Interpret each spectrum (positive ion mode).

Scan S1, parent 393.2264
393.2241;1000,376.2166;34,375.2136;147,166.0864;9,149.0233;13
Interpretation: [M+Na]+ of C20H34O6; best candidate, uncertain: 6-keto-PGF1a, CCCCCC(O)C=CC1C(O)CC(O)C1CC(=O)CCCCC(=O)O. Confidence 0.64. Eluted at 2.5 min.
Chance of each structure for C20H34O6 [M+Na]+: 0.64 6-keto-PGF1a, CCCCCC(O)C=CC1C(O)CC(O)C1CC(=O)CCCCC(=O)O; 0.12 TXB2, CCCCCC(O)C=CC1OC(O)CC(O)C1CC=CCCCC(=O)O; 0.06 19R-Hydroxy-PGE1, CC(O)CCCC(O)C=CC1C(O)CC(=O)C1CCCCCCC(=O)O; 0.18 none of these

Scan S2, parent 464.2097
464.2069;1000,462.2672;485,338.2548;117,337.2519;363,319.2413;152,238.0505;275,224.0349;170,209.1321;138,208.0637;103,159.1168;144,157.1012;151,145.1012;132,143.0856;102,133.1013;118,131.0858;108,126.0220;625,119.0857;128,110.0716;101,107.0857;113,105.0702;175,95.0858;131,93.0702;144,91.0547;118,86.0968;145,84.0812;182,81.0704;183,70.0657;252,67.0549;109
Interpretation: Small ions: 159.1168 C12H15+, 157.1012 C12H13+, 105.0702 C8H9+, 93.0702 C7H9+, 86.0968 C5H12N+, 84.0812 C5H10N+, 81.0704 C6H9+, 70.0657 C4H8N+. Commonly read as 86.0968 (leucine or isoleucine immonium), 84.0812 (lysine or pipecolate immonium), 70.0657 (proline immonium), though other structures fit. Eluted at 2.5 min.

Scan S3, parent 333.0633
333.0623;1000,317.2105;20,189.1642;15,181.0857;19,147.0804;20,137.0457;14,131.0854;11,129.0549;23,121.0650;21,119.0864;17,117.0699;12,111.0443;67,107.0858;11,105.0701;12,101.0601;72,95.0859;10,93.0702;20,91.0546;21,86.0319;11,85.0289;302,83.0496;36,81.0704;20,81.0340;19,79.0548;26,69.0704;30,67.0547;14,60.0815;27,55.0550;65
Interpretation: Small ions: 111.0443 C6H7O2+, 101.0601 C5H9O2+, 85.0289 C4H5O2+, 83.0496 C5H7O+, 79.0548 C6H7+, 69.0704 C5H9+, 60.0815 C3H10N+, 55.0550 C4H7+. Commonly read as 85.0289 (the acylcarnitine marker), though other structures fit. Ranked ion formulas (unconfirmed): C13H17O8S+ 0.11. Eluted at 2.5 min.

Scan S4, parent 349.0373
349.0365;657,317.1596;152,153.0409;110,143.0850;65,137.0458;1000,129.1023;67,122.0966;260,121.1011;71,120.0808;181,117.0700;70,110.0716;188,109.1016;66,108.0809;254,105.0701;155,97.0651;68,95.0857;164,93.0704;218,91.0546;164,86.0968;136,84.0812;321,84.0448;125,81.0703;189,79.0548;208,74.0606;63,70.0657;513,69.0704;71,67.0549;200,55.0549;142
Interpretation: [M+K]+ of C12H14N4O4S, probably Sulfadimethoxine, COc1cc(NS(=O)(=O)c2ccc(N)cc2)nc(OC)n1. A better scan would help confirm this. Confidence 0.76. Eluted at 2.5 min.
Chance of each structure for C12H14N4O4S [M+K]+: 0.76 Sulfadimethoxine, COc1cc(NS(=O)(=O)c2ccc(N)cc2)nc(OC)n1; 0.24 none of these

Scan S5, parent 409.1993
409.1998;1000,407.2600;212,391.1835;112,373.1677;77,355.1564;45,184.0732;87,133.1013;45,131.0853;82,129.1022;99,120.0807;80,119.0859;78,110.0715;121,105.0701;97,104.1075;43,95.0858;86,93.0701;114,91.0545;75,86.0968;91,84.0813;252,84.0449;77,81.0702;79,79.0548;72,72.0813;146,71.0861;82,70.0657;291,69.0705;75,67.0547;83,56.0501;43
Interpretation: Small ions: 110.0715 C5H8N3+, 105.0701 C8H9+, 95.0858 C7H11+, 93.0701 C7H9+, 86.0968 C5H12N+, 84.0813 C5H10N+, 72.0813 C4H10N+, 70.0657 C4H8N+. Commonly read as 110.0715 (histidine immonium), 84.0813 (lysine or pipecolate immonium), 70.0657 (proline immonium), though other structures fit. Eluted at 2.5 min.

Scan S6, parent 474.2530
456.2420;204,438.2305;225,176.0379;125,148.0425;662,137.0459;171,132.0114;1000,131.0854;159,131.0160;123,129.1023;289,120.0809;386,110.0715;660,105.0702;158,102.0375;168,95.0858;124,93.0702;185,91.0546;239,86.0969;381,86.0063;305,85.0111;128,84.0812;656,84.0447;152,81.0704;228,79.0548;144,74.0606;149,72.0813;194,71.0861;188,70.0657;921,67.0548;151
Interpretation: Neutral losses: H2O to 456.2420. Best ion formula, uncertain: C23H40NO7S+. Another ion of the same compound would help confirm this. Confidence 0.81. Eluted at 2.5 min.

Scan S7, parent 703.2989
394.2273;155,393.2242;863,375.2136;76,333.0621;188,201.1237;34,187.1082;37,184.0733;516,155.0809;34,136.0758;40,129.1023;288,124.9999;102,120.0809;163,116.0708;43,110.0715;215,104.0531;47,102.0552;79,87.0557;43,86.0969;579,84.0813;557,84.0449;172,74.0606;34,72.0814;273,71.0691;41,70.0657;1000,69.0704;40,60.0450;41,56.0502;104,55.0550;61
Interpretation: Small ions: 120.0809 C8H10N+, 110.0715 C5H8N3+, 86.0969 C5H12N+, 84.0813 C5H10N+, 84.0449 C4H6NO+, 72.0814 C4H10N+, 70.0657 C4H8N+, 56.0502 C3H6N+. Commonly read as 120.0809 (phenylalanine immonium), 110.0715 (histidine immonium), 84.0813 (lysine or pipecolate immonium), though other structures fit. Eluted at 2.5 min.

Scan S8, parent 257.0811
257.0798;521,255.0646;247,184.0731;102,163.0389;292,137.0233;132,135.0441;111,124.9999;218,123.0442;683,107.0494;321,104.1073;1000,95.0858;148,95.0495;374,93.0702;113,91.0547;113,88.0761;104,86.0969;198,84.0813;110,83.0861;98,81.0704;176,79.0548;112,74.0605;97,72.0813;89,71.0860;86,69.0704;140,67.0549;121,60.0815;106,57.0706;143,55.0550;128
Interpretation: Small ions: 107.0494 C7H7O+, 104.1073 C5H14NO+, 95.0495 C6H7O+, 86.0969 C5H12N+, 69.0704 C5H9+, 67.0549 C5H7+, 57.0706 C4H9+, 55.0550 C4H7+. Commonly read as 104.1073 (choline), though other structures fit. Eluted at 2.5 min.

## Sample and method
Species: Mus musculus
MS platform: Q Exactive Plus
Material: large intestine tissue
Health: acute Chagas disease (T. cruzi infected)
Time: 10 days of treatment
Intestine segment position: C
Treatment: carnitine
Study: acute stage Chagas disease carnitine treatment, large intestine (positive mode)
